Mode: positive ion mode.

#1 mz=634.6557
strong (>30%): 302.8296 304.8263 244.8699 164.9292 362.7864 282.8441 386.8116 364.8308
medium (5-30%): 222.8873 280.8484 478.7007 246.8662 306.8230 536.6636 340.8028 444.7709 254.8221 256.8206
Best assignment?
Reads as inorganic or metal-containing ion. Observed at 14 s.

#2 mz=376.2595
strong (>30%): 376.2592 [C21H34N3O3+ (precursor)]
medium (5-30%): 302.1868 [C17H24N3O2+] 292.2027 [C16H26N3O2+] 209.1274 [C11H17N2O2+] 293.1890 218.1283 [C12H16N3O+] 275.1765 [C16H23N2O2+] 303.1917
weak (<5%): 358.2485 [C21H32N3O2+] 208.1439 [C11H18N3O+] 294.1874 [C20H24NO+] 125.0714 [C6H9N2O+] 276.1815 274.1945 126.0534 220.1164 219.1111 [C12H15N2O2+] 304.1921
What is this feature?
Likely CC(C)(C)C(=O)Nc1cc(NC(=O)C(C)(C)C)cc(NC(=O)C(C)(C)C)c1 (C21H33N3O3, [M+H]+). Class: Benzene and substituted derivatives. Observed at 334 s.
Chance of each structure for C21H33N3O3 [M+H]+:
- 71% CC(C)(C)C(=O)Nc1cc(NC(=O)C(C)(C)C)cc(NC(=O)C(C)(C)C)c1
- 29% none of these

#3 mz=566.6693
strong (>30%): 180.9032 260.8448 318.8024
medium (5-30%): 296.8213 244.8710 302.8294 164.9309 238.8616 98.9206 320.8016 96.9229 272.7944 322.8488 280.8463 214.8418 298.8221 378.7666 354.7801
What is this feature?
Reads as inorganic or metal-containing ion. Observed at 15 s.

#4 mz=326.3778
strong (>30%): 326.3797 [C22H48N+ (precursor)]
medium (5-30%): 186.2215 [C12H28N+] 184.2033
Which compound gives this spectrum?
[M]+ of C22H48N; a weak lead is Didecyl-dimethylammonium, CCCCCCCCCC[N+](C)(C)CCCCCCCCCC or something close to it. Class: Organonitrogen compounds. This scan alone may not settle the call. Observed at 456 s.
Chance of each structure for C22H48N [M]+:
- 63% Didecyl-dimethylammonium, CCCCCCCCCC[N+](C)(C)CCCCCCCCCC
- 37% none of these

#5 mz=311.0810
strong (>30%): 156.0764 [C6H10N3O2+] 156.0112 [C6H6NO2S+] 108.0445 [C6H6NO+]
medium (5-30%): 311.0815 [C12H15N4O4S+ (precursor)] 154.0616 [C6H8N3O2+] 245.1028 [C12H13N4O2+] 218.0237 [C6H8N3O4S+] 92.0499 [C6H6N+] 173.0573 155.0683 230.0804 157.0777
weak (<5%): 141.0521 127.0496 [C5H7N2O2+]
Identity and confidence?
Likely Sulfadimethoxine, COc1cc(NS(=O)(=O)c2ccc(N)cc2)nc(OC)n1 (C12H14N4O4S, [M+H]+). Class: Benzene and substituted derivatives. Observed at 232 s.
Chance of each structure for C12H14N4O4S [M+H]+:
- 79% Sulfadimethoxine, COc1cc(NS(=O)(=O)c2ccc(N)cc2)nc(OC)n1
- 9% sulphamoprine, COc1cc(OC)nc(NS(=O)(=O)c2ccc(N)cc2)n1
- 5% Sulfadoxine, COc1ncnc(NS(=O)(=O)c2ccc(N)cc2)c1OC
- 7% none of these

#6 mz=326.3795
strong (>30%): 326.3786 [C22H48N+ (precursor)]
medium (5-30%): 186.2230 [C12H28N+]
weak (<5%): 184.2070 [C12H26N+]
Identity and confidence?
[M]+ of C22H48N; a weak lead is Didecyl-dimethylammonium, CCCCCCCCCC[N+](C)(C)CCCCCCCCCC or something close to it. Class: Organonitrogen compounds. This scan alone may not settle the call. Observed at 457 s.
Chance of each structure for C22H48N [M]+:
- 63% Didecyl-dimethylammonium, CCCCCCCCCC[N+](C)(C)CCCCCCCCCC
- 37% none of these

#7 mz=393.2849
strong (>30%): 376.2600 [C21H34N3O3+] 377.2627
medium (5-30%): 293.1888 302.1859 292.2038 209.1267 [C11H17N2O2+]
weak (<5%): 275.1747 [C16H23N2O2+]
Annotation?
Tentatively CC(C)(C)C(=O)Nc1cc(NC(=O)C(C)(C)C)cc(NC(=O)C(C)(C)C)c1 (C21H33N3O3, [M+NH4]+). Class: Benzene and substituted derivatives. Observed at 335 s.
Chance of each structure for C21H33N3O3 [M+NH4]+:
- 67% CC(C)(C)C(=O)Nc1cc(NC(=O)C(C)(C)C)cc(NC(=O)C(C)(C)C)c1
- 5% N-[3,5-bis(2-methylbutanoylamino)phenyl]-2-methylbutanamide, CCC(C)C(=O)Nc1cc(NC(=O)C(C)CC)cc(NC(=O)C(C)CC)c1
- 28% none of these

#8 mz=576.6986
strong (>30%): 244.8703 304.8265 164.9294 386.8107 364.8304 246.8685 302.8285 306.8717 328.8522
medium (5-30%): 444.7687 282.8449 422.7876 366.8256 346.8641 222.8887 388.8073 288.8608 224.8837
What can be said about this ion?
Reads as inorganic or metal-containing ion. Observed at 14 s.

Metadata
Organism: Mus musculus
Acquired on: maXis
Study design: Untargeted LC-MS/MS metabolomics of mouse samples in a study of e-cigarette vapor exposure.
Extract: methanol
Method: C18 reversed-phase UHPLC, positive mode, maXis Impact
Project: SEED - - E-cig
